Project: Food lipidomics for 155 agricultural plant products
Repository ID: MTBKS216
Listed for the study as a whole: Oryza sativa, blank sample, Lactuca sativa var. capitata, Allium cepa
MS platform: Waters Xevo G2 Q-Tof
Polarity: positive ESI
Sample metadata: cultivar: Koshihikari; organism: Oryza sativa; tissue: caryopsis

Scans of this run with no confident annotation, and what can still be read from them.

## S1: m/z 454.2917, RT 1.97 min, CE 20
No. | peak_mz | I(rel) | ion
1 | 314.273 | 999 | 
2 | 313.265 | 933 | 
3 | 313.284 | 566 | 
4 | 282.273 | 209 | 
5 | 282.292 | 188 | 
6 | 313.228 | 170 | 
7 | 123.122 | 158 | 
8 | 149.018 | 146 | 
9 | 137.140 | 110 | 
10 | 239.242 | 110 | 
11 | 109.087 | 107 | 
12 | 109.101 | 80 | C8H13+
13 | 436.056 | 77 | 
14 | 219.209 | 74 | C16H27+
15 | 228.883 | 74 | 
16 | 190.978 | 65 | 
17 | 109.074 | 62 | 
18 | 314.755 | 59 | 
19 | 190.092 | 54 | 
ID: A weak lead: LPE 16:0, C21H44NO7P, [M+H]+. A better scan would help confirm this. Estimated probability 0.69.

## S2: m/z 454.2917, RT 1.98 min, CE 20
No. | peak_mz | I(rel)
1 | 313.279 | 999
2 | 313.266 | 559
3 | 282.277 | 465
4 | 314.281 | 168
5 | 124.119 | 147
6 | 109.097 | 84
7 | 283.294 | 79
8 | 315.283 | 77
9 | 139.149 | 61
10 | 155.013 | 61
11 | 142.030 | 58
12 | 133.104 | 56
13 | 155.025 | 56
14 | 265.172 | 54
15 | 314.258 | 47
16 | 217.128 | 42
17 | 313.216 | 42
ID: The ion is C21H45NO7P+.

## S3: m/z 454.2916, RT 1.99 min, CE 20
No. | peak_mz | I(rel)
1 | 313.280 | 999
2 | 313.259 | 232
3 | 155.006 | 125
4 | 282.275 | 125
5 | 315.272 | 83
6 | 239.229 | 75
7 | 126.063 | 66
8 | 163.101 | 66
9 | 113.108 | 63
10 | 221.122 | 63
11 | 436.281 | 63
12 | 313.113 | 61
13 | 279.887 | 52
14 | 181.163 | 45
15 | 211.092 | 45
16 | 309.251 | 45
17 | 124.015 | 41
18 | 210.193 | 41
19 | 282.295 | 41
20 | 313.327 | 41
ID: The ion is C21H45NO7P+.

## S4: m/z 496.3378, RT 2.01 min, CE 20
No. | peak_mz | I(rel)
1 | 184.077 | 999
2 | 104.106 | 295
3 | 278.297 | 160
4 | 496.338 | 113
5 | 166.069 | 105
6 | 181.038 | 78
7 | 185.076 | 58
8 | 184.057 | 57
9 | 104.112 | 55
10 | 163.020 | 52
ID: The ion is C24H51NO7P+. A better scan would help confirm this.

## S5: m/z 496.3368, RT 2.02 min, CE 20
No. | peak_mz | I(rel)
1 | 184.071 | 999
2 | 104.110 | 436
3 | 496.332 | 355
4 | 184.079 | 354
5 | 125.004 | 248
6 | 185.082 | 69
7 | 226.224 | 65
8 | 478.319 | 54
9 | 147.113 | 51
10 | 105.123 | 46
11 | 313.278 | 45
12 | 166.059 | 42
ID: The ion is C24H51NO7P+. A better scan would help confirm this.

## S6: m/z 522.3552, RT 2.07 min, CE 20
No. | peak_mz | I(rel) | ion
1 | 184.074 | 999 | C5H15NO4P+
2 | 104.109 | 658 | 
3 | 124.998 | 82 | 
4 | 504.337 | 72 | 
ID: The ion is C26H53NO7P+. Likely class: Glycerophospholipids. A better scan would help confirm this. Estimated probability 0.95.

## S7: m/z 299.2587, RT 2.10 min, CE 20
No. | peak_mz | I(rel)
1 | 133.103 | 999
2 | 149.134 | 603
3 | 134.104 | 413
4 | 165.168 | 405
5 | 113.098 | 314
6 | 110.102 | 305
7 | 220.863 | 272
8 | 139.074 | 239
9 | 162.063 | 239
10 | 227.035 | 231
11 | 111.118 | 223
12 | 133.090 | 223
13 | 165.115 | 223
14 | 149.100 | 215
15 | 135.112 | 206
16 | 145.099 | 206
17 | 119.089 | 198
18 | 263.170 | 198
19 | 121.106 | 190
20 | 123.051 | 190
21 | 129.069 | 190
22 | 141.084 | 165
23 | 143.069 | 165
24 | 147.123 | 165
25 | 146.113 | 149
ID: Best ion formula, uncertain: C18H35O3+. Much of the strong signal is not assigned to this ion.

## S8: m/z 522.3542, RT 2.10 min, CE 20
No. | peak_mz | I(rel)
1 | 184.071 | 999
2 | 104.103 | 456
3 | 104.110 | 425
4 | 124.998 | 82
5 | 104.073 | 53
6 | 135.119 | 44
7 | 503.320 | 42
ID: The ion is C26H53NO7P+. A better scan would help confirm this.

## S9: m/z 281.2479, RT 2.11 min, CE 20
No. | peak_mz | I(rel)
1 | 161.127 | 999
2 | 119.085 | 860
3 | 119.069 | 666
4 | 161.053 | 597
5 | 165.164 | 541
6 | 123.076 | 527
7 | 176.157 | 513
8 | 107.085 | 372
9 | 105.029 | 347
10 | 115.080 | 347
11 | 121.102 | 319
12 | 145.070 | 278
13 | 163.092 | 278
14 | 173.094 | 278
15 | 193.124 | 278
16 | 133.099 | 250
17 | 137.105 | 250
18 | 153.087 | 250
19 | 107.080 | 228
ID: Small ions: 165.164 C12H21+, 121.102 C9H13+. Formula: undetermined. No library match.

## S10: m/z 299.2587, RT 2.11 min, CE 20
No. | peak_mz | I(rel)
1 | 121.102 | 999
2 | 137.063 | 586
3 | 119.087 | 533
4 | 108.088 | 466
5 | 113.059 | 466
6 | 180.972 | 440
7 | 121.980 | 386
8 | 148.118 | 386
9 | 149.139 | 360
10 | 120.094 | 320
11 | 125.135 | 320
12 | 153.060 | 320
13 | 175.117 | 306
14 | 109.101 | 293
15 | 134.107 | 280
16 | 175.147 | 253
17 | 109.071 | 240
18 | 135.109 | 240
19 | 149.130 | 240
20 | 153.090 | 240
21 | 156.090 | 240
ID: Formula: undetermined. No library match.

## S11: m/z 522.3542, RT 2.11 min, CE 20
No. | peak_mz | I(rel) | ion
1 | 184.074 | 999 | 
2 | 104.110 | 495 | 
3 | 522.357 | 167 | precursor
4 | 225.108 | 149 | 
5 | 185.076 | 109 | 
6 | 125.003 | 58 | 
7 | 509.399 | 56 | 
8 | 134.088 | 53 | 
9 | 186.070 | 53 | 
10 | 240.129 | 53 | 
11 | 149.023 | 47 | C8H5O3+
12 | 166.061 | 44 | 
ID: The ion is C26H53NO7P+. Likely class: Glycerophospholipids. A better scan would help confirm this. Estimated probability 0.95.

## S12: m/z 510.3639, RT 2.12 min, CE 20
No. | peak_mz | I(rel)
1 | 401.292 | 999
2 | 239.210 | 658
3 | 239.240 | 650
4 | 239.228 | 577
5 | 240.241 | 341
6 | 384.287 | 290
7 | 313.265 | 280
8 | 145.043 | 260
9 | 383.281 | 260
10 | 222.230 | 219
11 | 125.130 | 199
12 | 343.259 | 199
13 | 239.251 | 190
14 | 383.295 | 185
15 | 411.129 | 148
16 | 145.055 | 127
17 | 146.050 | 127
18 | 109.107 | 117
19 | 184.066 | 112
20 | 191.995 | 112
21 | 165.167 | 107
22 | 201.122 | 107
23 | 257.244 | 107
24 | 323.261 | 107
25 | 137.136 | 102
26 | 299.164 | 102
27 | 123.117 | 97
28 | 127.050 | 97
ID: Best ion formula, uncertain: C25H52NO9+. A better scan would help confirm this. Much of the strong signal is not assigned to this ion.

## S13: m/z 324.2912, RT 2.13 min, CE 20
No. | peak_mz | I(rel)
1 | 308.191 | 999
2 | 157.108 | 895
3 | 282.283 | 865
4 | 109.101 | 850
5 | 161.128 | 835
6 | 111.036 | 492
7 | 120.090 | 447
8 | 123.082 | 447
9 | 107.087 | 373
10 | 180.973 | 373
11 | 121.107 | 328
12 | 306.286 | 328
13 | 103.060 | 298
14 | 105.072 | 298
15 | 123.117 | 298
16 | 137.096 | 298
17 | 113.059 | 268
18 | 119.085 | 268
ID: The ion is C20H38NO2+. A better scan would help confirm this. Much of the strong signal is not assigned to this ion.

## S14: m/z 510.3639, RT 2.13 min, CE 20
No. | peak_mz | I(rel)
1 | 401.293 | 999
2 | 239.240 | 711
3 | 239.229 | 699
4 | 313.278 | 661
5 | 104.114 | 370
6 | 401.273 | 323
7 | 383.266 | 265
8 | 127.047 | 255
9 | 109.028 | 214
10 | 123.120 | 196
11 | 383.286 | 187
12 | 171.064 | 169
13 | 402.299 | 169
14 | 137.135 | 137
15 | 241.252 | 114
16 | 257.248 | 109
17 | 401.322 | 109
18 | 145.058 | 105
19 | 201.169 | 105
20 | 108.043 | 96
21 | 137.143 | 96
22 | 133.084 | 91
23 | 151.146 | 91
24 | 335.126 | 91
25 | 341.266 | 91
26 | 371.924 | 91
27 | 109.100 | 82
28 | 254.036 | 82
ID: Best ion formula, uncertain: C25H52NO9+.

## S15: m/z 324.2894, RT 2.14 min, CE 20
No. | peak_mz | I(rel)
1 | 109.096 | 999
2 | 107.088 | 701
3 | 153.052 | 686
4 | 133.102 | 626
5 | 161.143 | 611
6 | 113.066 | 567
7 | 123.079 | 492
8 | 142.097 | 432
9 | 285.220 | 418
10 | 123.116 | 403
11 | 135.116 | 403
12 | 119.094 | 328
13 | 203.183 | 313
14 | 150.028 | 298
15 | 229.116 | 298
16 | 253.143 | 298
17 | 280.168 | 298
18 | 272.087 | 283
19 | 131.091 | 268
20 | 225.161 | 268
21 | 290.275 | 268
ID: The ion is C20H38NO2+. A better scan would help confirm this. Much of the strong signal is not assigned to this ion.
